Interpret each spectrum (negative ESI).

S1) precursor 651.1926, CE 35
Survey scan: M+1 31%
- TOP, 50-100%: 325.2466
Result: Tentative composition C30H35O16-. This scan alone may not settle the call. Some main peaks are unassigned, so the spectrum may be mixed. Retention 2519 s.

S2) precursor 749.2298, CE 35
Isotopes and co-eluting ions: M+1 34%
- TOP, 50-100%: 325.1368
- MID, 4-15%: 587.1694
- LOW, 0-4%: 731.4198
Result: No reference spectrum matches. Formula candidates: C28H46O21P- (score 0.10, explains 76%); C46H38O8P- (score 0.08, explains 76%). Retention 2501 s.

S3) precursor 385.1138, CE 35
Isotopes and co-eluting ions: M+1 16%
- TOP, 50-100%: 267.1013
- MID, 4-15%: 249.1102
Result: Tentative composition C17H21O10-. This scan alone may not settle the call. Some main peaks are unassigned, so the spectrum may be mixed. Retention 2557 s.

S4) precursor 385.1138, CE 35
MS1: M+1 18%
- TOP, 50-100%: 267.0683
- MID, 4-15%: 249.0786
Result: Tentative composition C17H21O10-. This scan alone may not settle the call. Retention 2554 s.

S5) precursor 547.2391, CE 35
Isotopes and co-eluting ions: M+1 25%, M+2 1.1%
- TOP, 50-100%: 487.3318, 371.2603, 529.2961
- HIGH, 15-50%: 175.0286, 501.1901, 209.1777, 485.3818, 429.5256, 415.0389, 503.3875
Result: Tentative composition C25H39O13-. Some main peaks are unassigned, so the spectrum may be mixed. Retention 2546 s.

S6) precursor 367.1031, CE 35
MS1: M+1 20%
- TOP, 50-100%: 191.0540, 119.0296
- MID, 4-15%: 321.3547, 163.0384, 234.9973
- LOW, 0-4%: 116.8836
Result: Tentative composition C17H19O9-. Another ion of the same compound would help confirm this. Some main peaks are unassigned, so the spectrum may be mixed. Retention 2545 s.

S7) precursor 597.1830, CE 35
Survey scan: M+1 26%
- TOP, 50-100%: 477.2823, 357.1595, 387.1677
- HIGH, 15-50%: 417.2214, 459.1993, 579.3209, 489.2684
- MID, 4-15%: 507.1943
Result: Tentative composition C27H33O15-. This scan alone may not settle the call. Retention 2513 s.

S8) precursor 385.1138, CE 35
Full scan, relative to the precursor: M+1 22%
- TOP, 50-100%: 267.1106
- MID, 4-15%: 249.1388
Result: Tentative composition C17H21O10-. This scan alone may not settle the call. Retention 2552 s.

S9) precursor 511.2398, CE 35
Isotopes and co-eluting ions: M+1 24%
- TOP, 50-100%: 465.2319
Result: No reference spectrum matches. Formula candidates: C35H31N2O2- (score 0.15, explains 66%). Retention 2537 s.

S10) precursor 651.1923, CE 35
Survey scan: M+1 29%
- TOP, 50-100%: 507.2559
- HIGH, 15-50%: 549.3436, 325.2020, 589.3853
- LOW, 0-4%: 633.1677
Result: Tentative composition C30H35O16-. This scan alone may not settle the call. Some main peaks are unassigned, so the spectrum may be mixed. Retention 2497 s.

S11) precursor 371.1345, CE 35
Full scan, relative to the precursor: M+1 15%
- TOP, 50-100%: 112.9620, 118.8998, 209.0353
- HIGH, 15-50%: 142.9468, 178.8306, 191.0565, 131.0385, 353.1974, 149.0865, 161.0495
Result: Tentative composition C17H23O9-. Some main peaks are unassigned, so the spectrum may be mixed. Retention 2531 s.

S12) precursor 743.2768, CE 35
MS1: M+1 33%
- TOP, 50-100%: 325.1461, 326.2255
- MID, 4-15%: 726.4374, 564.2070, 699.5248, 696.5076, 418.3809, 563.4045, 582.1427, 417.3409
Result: Tentative composition C34H47O18-. Estimated probability 0.77. Retention 2510 s.
Peak assignments: 325.1461 C20H21O4- | 326.2255 C22H30O2-•

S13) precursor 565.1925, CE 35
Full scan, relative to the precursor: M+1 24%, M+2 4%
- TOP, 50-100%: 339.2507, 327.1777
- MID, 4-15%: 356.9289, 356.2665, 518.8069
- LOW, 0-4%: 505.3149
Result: Tentative composition C27H33O13-. This scan alone may not settle the call. Some main peaks are unassigned, so the spectrum may be mixed. Retention 2567 s.

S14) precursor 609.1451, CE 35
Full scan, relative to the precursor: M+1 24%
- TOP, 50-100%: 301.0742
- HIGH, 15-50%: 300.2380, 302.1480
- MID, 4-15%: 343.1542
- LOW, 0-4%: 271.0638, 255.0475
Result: Ion formula C27H29O16-; adduct and structure open. This scan alone may not settle the call. Retention 2536 s.

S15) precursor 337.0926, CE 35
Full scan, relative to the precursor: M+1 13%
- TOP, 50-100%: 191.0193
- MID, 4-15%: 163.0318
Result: Tentative composition C16H17O8-. Estimated probability 0.68. Retention 2534 s.
Peak assignments: 191.0193 C6H7O7-

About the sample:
Listed for the study as a whole: Petroselinum crispum, blank sample
Acquired on: LTQ-FT (Thermo Fisher Scientific)
Sample metadata: organism: Petroselinum crispum; treatment: cultivation shelf grown; cultivar: Paramount; tissue: shoot
Title: LC-MS analysis of parsley
Repository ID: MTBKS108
